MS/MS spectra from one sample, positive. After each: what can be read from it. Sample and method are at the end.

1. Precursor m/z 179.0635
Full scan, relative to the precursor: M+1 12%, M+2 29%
TOP, above 50% of base peak	179.0636 [precursor]
HIGH, 15-50%	136.0214 [C7H6NS+ (C2H5N lost)] 164.0401 [C8H8N2S+•]
MID, 4-15%	88.0220 [C3H6NS+ (C6H5N lost)] 135.0137 [C7H5NS+•]
LOW, below 4%	81.0705 [C6H9+ (C3H2N2S lost)] 93.0702 [C7H9+ (C2H2N2S lost)] 105.0701 [C8H9+ (CH2N2S lost)] 119.0858 [C9H11+ (N2S lost)] 165.0434
Assignment: Tentatively N,N-dimethyl-1,3-benzothiazol-2-amine, CN(C)c1nc2ccccc2s1 (C9H10N2S, [M+H]+). (p = 0.65). Retention 282 s. Collision energy 55.
Chance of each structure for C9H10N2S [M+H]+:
N,N-dimethyl-1,3-benzothiazol-2-amine, CN(C)c1nc2ccccc2s1 0.65
not listed 0.35

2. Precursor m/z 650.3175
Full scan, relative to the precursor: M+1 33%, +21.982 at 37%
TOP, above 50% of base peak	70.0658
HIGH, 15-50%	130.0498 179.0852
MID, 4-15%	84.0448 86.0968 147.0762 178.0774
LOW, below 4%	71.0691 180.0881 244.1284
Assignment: By mass alone: 130.0498 C5H8NO3+, 86.0968 C5H12N+, 84.0448 C4H6NO+. Retention 451 s. Collision energy 55.

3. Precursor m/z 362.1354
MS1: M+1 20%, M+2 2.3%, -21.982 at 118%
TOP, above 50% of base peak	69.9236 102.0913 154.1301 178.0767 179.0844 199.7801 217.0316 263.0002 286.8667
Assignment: The ion is C20H21NNaO4+. This ion alone may not settle the call. Some main peaks are unassigned, so the spectrum may be mixed. Retention 487 s. Collision energy 55.

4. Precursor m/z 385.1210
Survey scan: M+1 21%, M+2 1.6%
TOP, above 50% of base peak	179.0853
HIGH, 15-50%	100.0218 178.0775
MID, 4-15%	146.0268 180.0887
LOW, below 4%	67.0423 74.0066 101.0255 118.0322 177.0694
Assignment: Likely formula C20H20N2O4S ([M+H]+, ion C20H21N2O4S+). Retention 401 s. Collision energy 55.

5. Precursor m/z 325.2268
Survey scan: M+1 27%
TOP, above 50% of base peak	92.0499 [C6H6N+]
HIGH, 15-50%	57.0707 [C4H9+] 71.0862 [C5H11+] 107.0605 [C6H7N2+] 168.0805 [C12H10N+ (C9H19NO lost)] 213.1018 [C13H13N2O+ (C8H16 lost)]
MID, 4-15%	93.0577 [C6H7N+•] 135.0553 [C7H7N2O+ (C14H22 lost)] 136.0629 185.1072 [C12H13N2+ (C9H16O lost)]
Assignment: Best ion formula, uncertain: C21H29N2O+. (p = 0.55). Retention 684 s. Collision energy 55.

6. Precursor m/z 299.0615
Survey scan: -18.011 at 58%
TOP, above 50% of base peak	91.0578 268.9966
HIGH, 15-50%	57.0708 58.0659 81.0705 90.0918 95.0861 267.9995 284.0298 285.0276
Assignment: By mass alone: 95.0861 C7H11+, 90.0918 C4H12NO+, 81.0705 C6H9+. Retention 731 s. Collision energy 55.

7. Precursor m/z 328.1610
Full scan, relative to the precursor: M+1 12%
TOP, above 50% of base peak	110.0715 [C5H8N3+]
MID, 4-15%	83.0609 [C4H7N2+] 84.0813 [C5H10N+] 93.0452 [C5H5N2+]
LOW, below 4%	56.0503 98.9846 111.0748 130.0860 156.0766
Assignment: Likely formula C13H21N5O5 ([M+H]+, ion C13H22N5O5+). (p = 0.90). Retention 304 s. Collision energy 55.

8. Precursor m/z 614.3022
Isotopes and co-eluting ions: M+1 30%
TOP, above 50% of base peak	84.0449 [C4H6NO+] 86.0969 [C5H12N+]
HIGH, 15-50%	102.0552 [C4H8NO2+] 197.1282 [C10H17N2O2+]
MID, 4-15%	56.0503 [C3H6N+] 70.0658 [C4H8N+] 129.0658 [C5H9N2O2+] 130.0499 [C5H8NO3+] 132.1018 [C6H14NO2+]
LOW, below 4%	141.0659
Assignment: The ion is C27H44N5O11+. Class: Polypeptides. A better scan would help confirm this. (p = 0.97). Retention 299 s. Collision energy 55.

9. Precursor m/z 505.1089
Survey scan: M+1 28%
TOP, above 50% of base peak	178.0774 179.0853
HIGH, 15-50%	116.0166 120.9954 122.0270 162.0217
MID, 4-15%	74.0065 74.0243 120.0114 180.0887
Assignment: Tentative formulas, best first: C23H25N2O7S2+ (77% of fragment height). Retention 439 s. Collision energy 55.

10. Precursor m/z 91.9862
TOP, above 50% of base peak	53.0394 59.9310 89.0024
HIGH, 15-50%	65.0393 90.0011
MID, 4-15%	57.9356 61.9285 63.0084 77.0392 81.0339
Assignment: No annotation. Retention 1273 s. Collision energy 55.

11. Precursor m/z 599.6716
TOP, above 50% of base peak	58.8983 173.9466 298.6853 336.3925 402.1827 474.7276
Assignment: Likely inorganic or metal-containing ion. (p = 0.65). Retention 5 s. Collision energy 55.

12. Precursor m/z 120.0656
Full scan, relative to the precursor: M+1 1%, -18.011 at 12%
TOP, above 50% of base peak	56.0503 [C3H6N+ (CH2O2 + H2O lost)] 74.0607 [C3H8NO+ (CH2O2 lost)]
HIGH, 15-50%	91.0546 93.0703
MID, 4-15%	57.0343 [C3H5O+ (CH5NO2 lost)] 79.0548 84.0448 [C4H6NO+ (2 H2O lost)] 95.0494 102.0552 [C4H8NO2+ (H2O lost)] 105.0702
Assignment: [M+H]+ of C4H9NO3, probably threonine, CC(O)C(N)C(=O)O. (p = 0.75). Retention 443 s. Collision energy 55.
Chance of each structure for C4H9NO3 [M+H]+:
threonine, CC(O)C(N)C(=O)O 0.75
Homoserine, NC(CCO)C(=O)O 0.05
not listed 0.20

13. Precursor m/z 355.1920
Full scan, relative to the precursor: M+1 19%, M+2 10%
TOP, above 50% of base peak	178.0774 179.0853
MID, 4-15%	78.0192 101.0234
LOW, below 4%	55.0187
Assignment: Best ion formula, uncertain: C21H25N2O3+. What was isolated is the M+2 isotope of that ion. (p = 0.69). Retention 460 s. Collision energy 55.

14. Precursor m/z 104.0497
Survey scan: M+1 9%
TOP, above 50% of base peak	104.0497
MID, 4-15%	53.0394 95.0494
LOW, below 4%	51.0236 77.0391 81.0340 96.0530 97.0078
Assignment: The ion is C7H6N+. Retention 1140 s. Collision energy 55.

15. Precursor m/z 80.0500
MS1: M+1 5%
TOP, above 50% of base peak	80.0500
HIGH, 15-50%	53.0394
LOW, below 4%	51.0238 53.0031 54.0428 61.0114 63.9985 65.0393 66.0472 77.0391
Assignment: Mass differences fit HCN to 53.0394. Retention 187 s. Collision energy 55.

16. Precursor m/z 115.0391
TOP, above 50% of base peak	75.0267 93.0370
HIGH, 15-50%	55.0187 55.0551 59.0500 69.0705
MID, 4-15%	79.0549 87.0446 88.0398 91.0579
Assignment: Best ion formula, uncertain: C5H7O3+. The call may need more than this one scan. Some main peaks are unassigned, so the spectrum may be mixed. The spectrum may be mixed. Retention 550 s. Collision energy 55.

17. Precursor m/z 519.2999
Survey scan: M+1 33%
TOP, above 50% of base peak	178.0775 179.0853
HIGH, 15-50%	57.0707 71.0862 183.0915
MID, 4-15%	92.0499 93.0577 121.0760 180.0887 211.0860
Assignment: By mass alone: 121.0760 C7H9N2+, 92.0499 C6H6N+. Retention 946 s. Collision energy 55.

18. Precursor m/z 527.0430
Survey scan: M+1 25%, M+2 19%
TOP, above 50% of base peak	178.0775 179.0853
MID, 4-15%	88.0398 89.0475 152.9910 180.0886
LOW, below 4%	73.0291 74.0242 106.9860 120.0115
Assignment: By mass alone: 88.0398 C3H6NO2+. Retention 393 s. Collision energy 55.

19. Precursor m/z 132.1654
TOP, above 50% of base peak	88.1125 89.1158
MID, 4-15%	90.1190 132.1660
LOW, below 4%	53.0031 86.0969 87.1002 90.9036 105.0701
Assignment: Best ion formula, uncertain: C8H20N+. What was isolated is the M+2 isotope of that ion. Retention 672 s. Collision energy 55.

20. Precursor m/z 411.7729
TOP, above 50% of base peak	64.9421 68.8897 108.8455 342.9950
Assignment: Likely inorganic or metal-containing ion. (p = 0.65). Retention 1249 s. Collision energy 55.

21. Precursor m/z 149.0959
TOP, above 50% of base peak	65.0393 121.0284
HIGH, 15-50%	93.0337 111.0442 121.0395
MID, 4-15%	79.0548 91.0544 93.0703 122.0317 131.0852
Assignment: The ion is C10H13O+. The spectrum may be mixed. Retention 442 s. Collision energy 55.

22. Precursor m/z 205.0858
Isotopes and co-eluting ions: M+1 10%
TOP, above 50% of base peak	149.0232 [C8H5O3+ (C4H8 lost)]
HIGH, 15-50%	65.0394 [C5H5+ (C7H8O3 lost)] 121.0285 [C7H5O2+ (C5H8O lost)]
MID, 4-15%	57.0707 [C4H9+ (C8H4O3 lost)] 88.0220 93.0338 [C6H5O+ (C6H8O2 lost)] 121.0395 150.0264
LOW, below 4%	111.0444 188.0340
Assignment: [M+H-H2O]+ of C12H14O4; probably Monobutyl phthalate, CCCCOC(=O)c1ccccc1C(=O)O or a near isomer. (p = 0.87). Retention 84 s. Collision energy 55.
Chance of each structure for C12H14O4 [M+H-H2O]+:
Monobutyl phthalate, CCCCOC(=O)c1ccccc1C(=O)O 0.35
not listed 0.65

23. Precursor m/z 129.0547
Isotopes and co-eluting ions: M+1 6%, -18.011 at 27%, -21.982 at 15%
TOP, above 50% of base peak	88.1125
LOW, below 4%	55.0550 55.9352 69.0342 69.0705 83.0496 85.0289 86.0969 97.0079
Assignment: The ion is C6H9O3+. Possibly formed in the source. Some main peaks are unassigned, so the spectrum may be mixed. Retention 294 s. Collision energy 55.

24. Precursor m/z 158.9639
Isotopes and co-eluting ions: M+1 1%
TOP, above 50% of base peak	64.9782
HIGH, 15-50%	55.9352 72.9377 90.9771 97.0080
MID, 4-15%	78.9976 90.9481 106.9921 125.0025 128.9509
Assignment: Likely inorganic or metal-containing ion. (p = 0.80). Retention 41 s. Collision energy 55.

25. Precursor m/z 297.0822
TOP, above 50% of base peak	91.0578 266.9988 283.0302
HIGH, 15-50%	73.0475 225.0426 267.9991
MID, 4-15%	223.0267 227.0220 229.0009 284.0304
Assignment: Likely siloxane background ion. (p = 0.95). Retention 37 s. Collision energy 55.

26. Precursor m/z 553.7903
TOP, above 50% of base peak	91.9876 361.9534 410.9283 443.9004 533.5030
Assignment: Likely inorganic or metal-containing ion. (p = 0.65). Retention 14 s. Collision energy 55.

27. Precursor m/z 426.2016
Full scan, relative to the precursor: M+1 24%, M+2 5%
TOP, above 50% of base peak	84.0813 [C5H10N+] 179.0853 [C14H11+]
HIGH, 15-50%	178.0775 [C14H10+•]
MID, 4-15%	127.0866 [C6H11N2O+] 129.1022 [C6H13N2O+] 130.0862 [C6H12NO2+] 173.0918 [C7H13N2O3+] 180.0886
LOW, below 4%	100.0759 128.0705
Assignment: Best ion formula, uncertain: C23H28N3O5+. (p = 0.65). Retention 341 s. Collision energy 55.

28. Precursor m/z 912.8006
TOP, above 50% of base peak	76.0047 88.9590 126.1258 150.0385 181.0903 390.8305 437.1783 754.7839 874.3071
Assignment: Best ion formula, uncertain: C58H106NO6+. Some main peaks are unassigned, so the spectrum may be mixed. Retention 16 s. Collision energy 55.

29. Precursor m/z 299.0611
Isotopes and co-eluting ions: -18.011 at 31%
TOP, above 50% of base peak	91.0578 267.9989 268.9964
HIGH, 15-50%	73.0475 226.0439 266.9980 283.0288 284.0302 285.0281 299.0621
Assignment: Unassigned. Retention 666 s. Collision energy 55.

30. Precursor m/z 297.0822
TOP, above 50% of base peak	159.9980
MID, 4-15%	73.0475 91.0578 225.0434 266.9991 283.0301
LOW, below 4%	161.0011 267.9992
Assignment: Likely siloxane background ion. A better scan would help confirm this. (p = 0.93) The spectrum may be mixed. Retention 60 s. Collision energy 55.

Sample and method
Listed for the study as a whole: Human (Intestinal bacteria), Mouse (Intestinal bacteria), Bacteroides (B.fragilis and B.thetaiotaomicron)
Instrument: Thermo Q-Exactive HF
Material: microbial cells
Treatment: 13C-labelled inulin tracer
Method: Fmoc-derivatization-LC-HRMS
Time: 24 h
Run details: sample source: mouse feces
Data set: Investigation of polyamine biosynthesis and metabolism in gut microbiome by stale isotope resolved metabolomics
